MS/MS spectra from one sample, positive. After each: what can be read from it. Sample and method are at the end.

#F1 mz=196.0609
178.050: 100 C9H8NO3+ loss of H2O; 150.055: 75 C8H8NO2+ loss of CH2O2; 140.071: 31 C7H10NO2+ loss of C2O2; 196.060: 31 C9H10NO4+ (precursor); 179.053: 11; 122.060: 9 C7H8NO+ loss of C2H2O3; 123.044: 9 C7H7O2+ loss of C2H3NO2; 139.063: 8; 151.059: 8; 137.049: 8; 95.050: 5 C6H7O+; 135.033: 4; 179.109: 3; 130.088: 3; 178.028: 3; 181.039: 3; 113.965: 3; 145.030: 2
ID: [M+H]+ of C9H9NO4; best candidate, uncertain: 2-Hydroxy-7-methoxy-2H-1,4-benzoxazin-3(4H)-one, COc1ccc2c(c1)OC(O)C(=O)N2. RT = 179 s.
Structure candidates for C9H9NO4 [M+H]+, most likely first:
  2-Hydroxy-7-methoxy-2H-1,4-benzoxazin-3(4H)-one, COc1ccc2c(c1)OC(O)C(=O)N2 54%
  not listed 46%

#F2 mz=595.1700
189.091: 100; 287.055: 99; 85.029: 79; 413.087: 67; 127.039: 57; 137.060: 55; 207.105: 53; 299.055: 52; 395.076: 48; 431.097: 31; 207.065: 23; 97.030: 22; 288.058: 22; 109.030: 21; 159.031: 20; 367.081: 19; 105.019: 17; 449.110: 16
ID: Low-mass fragments fit 127.039 C6H7O3+, 105.019 C3H5O4+, 85.029 C4H5O2+. Formula: undetermined. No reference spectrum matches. RT = 172 s

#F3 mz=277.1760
172.097: 100 C8H14NO3+; 87.045: 57 C4H7O2+; 173.101: 11; 158.081: 6 C7H12NO3+; 86.061: 4; 149.025: 3; 81.071: 3; 95.087: 3; 88.049: 3; 232.120: 3; 84.961: 2; 202.109: 1; 123.118: 1
ID: Tentative composition C12H25N2O5+. RT = 179 s

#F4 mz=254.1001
172.097: 100 C8H14NO3+ loss of C2H3NaO2; 87.045: 58 C4H7O2+; 196.061: 15; 254.100: 14 C10H17NNaO5+ (precursor); 186.112: 12 C9H16NO3+ loss of CHNaO2; 173.101: 11; 209.081: 9; 101.061: 8; 181.039: 7; 194.079: 7 C8H13NNaO3+ loss of C2H4O2; 177.055: 7 C10H9O3+ loss of H8NNaO2; 86.061: 4; 137.049: 4; 153.056: 3; 181.053: 2; 235.172: 2; 88.049: 2; 107.087: 2
ID: [M+Na]+ of C10H17NO5; best candidate, uncertain: 2-[acetyl(2-acetyloxyethyl)amino]ethyl acetate, CC(=O)OCCN(CCOC(C)=O)C(C)=O. RT = 166 s.
Structure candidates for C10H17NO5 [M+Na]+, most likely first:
  2-[acetyl(2-acetyloxyethyl)amino]ethyl acetate, CC(=O)OCCN(CCOC(C)=O)C(C)=O 63%
  not listed 37%

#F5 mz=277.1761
172.097: 100 C8H14NO3+; 87.045: 56 C4H7O2+; 173.101: 10; 158.081: 8 C7H12NO3+; 149.026: 4; 172.076: 4; 86.062: 3; 84.961: 2; 88.049: 2; 81.071: 1; 163.040: 1; 186.115: 1; 130.087: 1; 202.111: 1; 232.121: 1; 123.118: 1
ID: Tentative composition C12H25N2O5+. RT = 172 s

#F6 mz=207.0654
175.039: 100 C10H7O3+ loss of CH4O; 147.044: 70 C9H7O2+ coumaroyl acylium; 119.049: 67 C8H7O+ loss of C3H4O3; 91.055: 39 C7H7+ benzyl/tropylium; 166.050: 38; 207.065: 34 C11H11O4+ (precursor); 149.060: 21 C9H9O2+ loss of C2H2O2; 84.960: 20; 189.091: 19; 176.045: 15; 180.068: 12; 121.065: 11 C8H9O+ loss of C3H2O3; 177.055: 9 C10H9O3+ feruloyl acylium; 148.048: 8; 143.997: 8; 120.054: 7; 157.067: 7; 179.073: 7
ID: [M+H-H2O]+ of C11H12O5, probably Sinapic acid, COc1cc(C=CC(=O)O)cc(OC)c1O. RT = 171 s.
Structure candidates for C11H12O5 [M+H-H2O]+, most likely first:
  Sinapic acid, COc1cc(C=CC(=O)O)cc(OC)c1O 79%
  not listed 21%

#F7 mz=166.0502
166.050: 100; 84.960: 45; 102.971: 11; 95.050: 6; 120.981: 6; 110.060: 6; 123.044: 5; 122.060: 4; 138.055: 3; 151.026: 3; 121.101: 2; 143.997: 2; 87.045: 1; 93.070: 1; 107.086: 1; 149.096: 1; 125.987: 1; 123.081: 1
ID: Probably not a sample metabolite as such: calcium adduct ion, CaC2H12N3O3+. RT = 182 s

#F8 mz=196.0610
178.050: 100 C9H8NO3+ loss of H2O; 150.055: 77 C8H8NO2+ loss of CH2O2; 196.060: 29 C9H10NO4+ (precursor); 140.071: 28 C7H10NO2+ loss of C2O2; 179.053: 11; 122.060: 9 C7H8NO+ loss of C2H2O3; 151.058: 9; 139.063: 8; 123.046: 7; 137.049: 6; 95.051: 6; 153.057: 5; 113.965: 5; 179.109: 4; 177.057: 4; 133.103: 4; 130.088: 3; 178.029: 3
ID: Tentative composition C9H10NO4+. This ion alone may not settle the call. RT = 185 s

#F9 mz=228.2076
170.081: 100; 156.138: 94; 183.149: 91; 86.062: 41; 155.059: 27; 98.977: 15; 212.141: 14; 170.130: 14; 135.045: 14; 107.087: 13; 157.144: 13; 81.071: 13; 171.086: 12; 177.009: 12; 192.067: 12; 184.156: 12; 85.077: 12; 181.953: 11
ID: Tentative composition C12H26N3O+. This scan alone may not settle the call. RT = 177 s

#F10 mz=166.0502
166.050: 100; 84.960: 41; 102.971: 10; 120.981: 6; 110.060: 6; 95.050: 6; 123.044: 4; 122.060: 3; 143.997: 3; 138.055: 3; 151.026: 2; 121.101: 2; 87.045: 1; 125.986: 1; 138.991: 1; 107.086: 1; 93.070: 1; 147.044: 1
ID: The ion is C8H8NO3+. Possibly formed in the source. RT = 176 s

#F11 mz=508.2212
237.076: 100 C12H13O5+; 163.039: 34 C9H7O3+; 209.081: 28 C11H13O4+; 177.055: 22 C10H9O3+; 191.070: 21 C11H11O3+; 347.076: 21 C17H15O8+; 149.060: 18 C9H9O2+; 302.102: 18 C16H16NO5+; 238.083: 16 C12H14O5+•; 148.052: 11 C9H8O2+•; 181.086: 10 C10H13O3+; 121.067: 9; 164.043: 9; 210.090: 8; 289.053: 8; 330.097: 8 C17H16NO6+; 131.049: 7 C9H7O+; 163.077: 7
ID: Ion C25H34NO10+, likely [M+NH4]+ of C25H30O10; structure open. RT = 169 s

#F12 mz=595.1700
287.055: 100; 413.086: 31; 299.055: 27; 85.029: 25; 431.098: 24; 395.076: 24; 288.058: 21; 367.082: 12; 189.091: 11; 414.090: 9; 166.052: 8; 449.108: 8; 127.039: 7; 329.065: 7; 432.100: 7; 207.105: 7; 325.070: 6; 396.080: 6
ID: Low-mass fragments fit 127.039 C6H7O3+, 85.029 C4H5O2+. Formula: undetermined. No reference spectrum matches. RT = 166 s

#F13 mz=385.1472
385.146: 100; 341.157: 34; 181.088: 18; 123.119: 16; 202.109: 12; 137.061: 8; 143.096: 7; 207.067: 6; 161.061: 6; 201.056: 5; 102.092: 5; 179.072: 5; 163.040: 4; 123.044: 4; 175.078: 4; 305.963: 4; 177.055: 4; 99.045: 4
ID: The ion is C16H26NaO9+. This ion alone may not settle the call. RT = 184 s

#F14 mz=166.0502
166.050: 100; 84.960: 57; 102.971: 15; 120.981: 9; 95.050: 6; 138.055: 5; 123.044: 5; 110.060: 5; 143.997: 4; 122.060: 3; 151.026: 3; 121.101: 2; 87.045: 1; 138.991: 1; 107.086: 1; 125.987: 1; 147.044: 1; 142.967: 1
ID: Probably not a sample metabolite as such: calcium adduct ion, CaC2H12N3O3+. RT = 188 s

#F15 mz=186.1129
101.060: 100 C5H9O2+ loss of C4H7NO; 186.112: 31 C9H16NO3+ (precursor); 87.045: 24 C4H7O2+ loss of C5H9NO; 88.022: 18; 163.940: 9; 109.103: 8; 181.953: 6; 84.045: 6 C4H6NO+; 95.087: 6; 128.952: 5; 86.061: 5; 83.087: 5; 102.065: 4; 79.022: 4; 163.117: 4; 105.936: 4; 90.949: 4; 81.071: 4
ID: Tentative composition C9H16NO3+. RT = 180 s

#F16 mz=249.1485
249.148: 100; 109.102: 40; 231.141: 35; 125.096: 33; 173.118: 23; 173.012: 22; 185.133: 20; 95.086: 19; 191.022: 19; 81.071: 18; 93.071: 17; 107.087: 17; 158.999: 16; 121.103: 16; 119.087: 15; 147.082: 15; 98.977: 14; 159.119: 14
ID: The ion is C15H21O3+. RT = 184 s

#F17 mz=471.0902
471.090: 100 C21H20NaO11+ (precursor); 309.037: 18 C15H10NaO6+; 130.050: 13; 185.042: 12 C6H10NaO5+; 308.029: 11 C15H9NaO6+•; 310.045: 4 C15H11NaO6+•; 163.041: 3; 197.065: 1; 240.108: 1; 84.046: 1; 343.136: 1; 87.045: 1 C4H7O2+; 85.029: 1 C4H5O2+; 330.659: 1; 172.100: 1; 339.185: 1; 438.088: 1; 127.113: 1
ID: [M+Na]+ of C21H20O11; probably Kaempferol-3-O-glucoside, O=c1c(OC2OC(CO)C(O)C(O)C2O)c(-c2ccc(O)cc2)oc2cc(O)cc(O)c12 or a near isomer. Likely class: Flavonoids. RT = 169 s.
Structure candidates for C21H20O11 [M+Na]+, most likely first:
  Kaempferol-3-O-glucoside, O=c1c(OC2OC(CO)C(O)C(O)C2O)c(-c2ccc(O)cc2)oc2cc(O)cc(O)c12 71%
  kaempferol 3-O-glucofuranoside, O=c1c(OC2OC(C(O)CO)C(O)C2O)c(-c2ccc(O)cc2)oc2cc(O)cc(O)c12 9%
  not listed 20%

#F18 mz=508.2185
237.076: 100 C12H13O5+; 209.081: 30 C11H13O4+; 191.070: 25 C11H11O3+; 318.069: 24; 149.060: 24 C9H9O2+; 317.071: 23; 177.057: 21 C13H7N+•; 238.079: 16; 148.054: 10; 319.076: 8; 121.066: 7; 210.088: 7; 131.050: 5 C9H7O+; 163.040: 5 C9H7O3+; 181.088: 4; 289.057: 4; 162.033: 3; 151.042: 3
ID: Tentative composition C25H34NO10+. RT = 181 s

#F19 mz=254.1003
172.097: 100 C8H14NO3+ loss of C2H3NaO2; 87.045: 53 C4H7O2+; 186.113: 13 C9H16NO3+ loss of CHNaO2; 196.063: 11; 101.060: 10 C5H9O2+; 173.100: 9; 194.082: 6 C10H12NO3+ loss of H5NaO2; 250.943: 6; 232.931: 3; 86.061: 3; 107.087: 3; 109.103: 3; 95.087: 2; 177.009: 2; 81.071: 2; 84.961: 2; 134.998: 2; 195.141: 2
ID: [M+Na]+ of C10H17NO5; best candidate, uncertain: 2-[acetyl(2-acetyloxyethyl)amino]ethyl acetate, CC(=O)OCCN(CCOC(C)=O)C(C)=O. Likely class: Carboxylic acids and derivatives. RT = 187 s.
Structure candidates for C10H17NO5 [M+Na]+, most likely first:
  2-[acetyl(2-acetyloxyethyl)amino]ethyl acetate, CC(=O)OCCN(CCOC(C)=O)C(C)=O 63%
  not listed 37%

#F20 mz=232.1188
87.045: 100 C4H7O2+; 172.097: 54 C8H14NO3+ loss of C2H4O2; 187.148: 8; 158.082: 7 C7H12NO3+ loss of C3H6O2; 173.102: 6; 86.061: 5 C4H8NO+; 109.102: 5 C8H13+; 88.048: 5; 131.086: 4; 145.103: 4; 95.087: 4; 130.088: 3; 81.071: 3; 105.071: 3; 159.119: 3; 107.087: 3; 119.087: 3; 133.103: 2
ID: Ion C10H18NO5+, likely [M+H]+ of C10H17NO5; structure open. This scan alone may not settle the call. RT = 187 s.
Structure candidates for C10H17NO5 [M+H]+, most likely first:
  2-[acetyl(2-acetyloxyethyl)amino]ethyl acetate, CC(=O)OCCN(CCOC(C)=O)C(C)=O 13%
  not listed 87%

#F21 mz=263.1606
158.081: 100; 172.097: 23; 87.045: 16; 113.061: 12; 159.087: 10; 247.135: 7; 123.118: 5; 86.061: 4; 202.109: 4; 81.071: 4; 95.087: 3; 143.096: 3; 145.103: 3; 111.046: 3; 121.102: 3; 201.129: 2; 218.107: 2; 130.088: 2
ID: Mass differences fit C3H9NO2 to 172.097. Low-mass fragments fit 172.097 C8H14NO3+, 87.045 C4H7O2+. Ranked ion formulas (unconfirmed): C11H23N2O5+, score 0.33. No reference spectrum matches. RT = 186 s

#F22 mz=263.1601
158.081: 100 C7H12NO3+; 87.046: 20; 172.099: 17 C11H12N2+•; 151.114: 10; 113.061: 9; 173.062: 8; 81.071: 8; 247.135: 7; 159.086: 7; 86.061: 7 C4H8NO+; 202.109: 6 C9H16NO4+ loss of C2H7NO; 95.087: 4; 205.088: 4; 229.124: 4; 201.093: 4; 111.045: 4; 135.081: 3; 217.125: 3
ID: Tentative composition C11H23N2O5+. This scan alone may not settle the call. RT = 180 s

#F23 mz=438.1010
169.047: 100 C6H10NaO4+; 407.082: 54 C16H18NNaO10+•; 185.045: 18 C8H9O5+; 408.087: 16; 141.052: 15 C5H10NaO3+; 213.037: 14 C7H10NaO6+; 170.053: 11; 133.103: 10; 155.033: 7; 153.017: 5 C5H6NaO4+; 216.029: 5 C11H6NO4+; 409.100: 4; 111.006: 4 C3H4NaO3+; 259.046: 3; 125.022: 3; 95.012: 3; 191.145: 3; 189.093: 3
ID: Ion C17H21NNaO11+, likely [M+Na]+ of C17H21NO11; structure open. This ion alone may not settle the call. RT = 172 s

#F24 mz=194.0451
166.050: 100 C8H8NO3+ loss of CO; 178.050: 93; 150.055: 72 C8H8NO2+ loss of CO2; 194.045: 67 C9H8NO4+ (precursor); 177.055: 35; 135.044: 33 C8H7O2+ loss of CHNO2; 110.060: 31 C6H8NO+ loss of C3O3; 145.028: 21; 95.050: 16 C6H7O+ loss of C3HNO3; 135.119: 13; 161.060: 13; 167.053: 12; 133.065: 11; 149.049: 10; 122.062: 10; 140.071: 10; 105.070: 10; 163.041: 10
ID: The ion is C9H8NO4+. RT = 173 s.
Structure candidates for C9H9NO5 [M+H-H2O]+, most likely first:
  DIMBOA, COc1ccc2c(c1)OC(O)C(=O)N2O 30%
  not listed 70%

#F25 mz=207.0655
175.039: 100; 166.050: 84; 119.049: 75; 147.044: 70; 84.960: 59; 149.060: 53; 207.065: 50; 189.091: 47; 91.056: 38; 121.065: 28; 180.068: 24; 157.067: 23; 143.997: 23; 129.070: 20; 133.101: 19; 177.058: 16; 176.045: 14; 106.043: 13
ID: The ion is C11H11O4+. This scan alone may not settle the call. RT = 177 s

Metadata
Organism: Zea mays
Mass spectrometer: Q-Exactive
Study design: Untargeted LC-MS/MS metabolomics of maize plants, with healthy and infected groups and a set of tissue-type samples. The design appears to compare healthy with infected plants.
Health: infected
Method: Q-Exactive LC-MS/MS
Dataset: 3D-Maize I
Tags: Maize, Metabolomics, LC-MS/MS
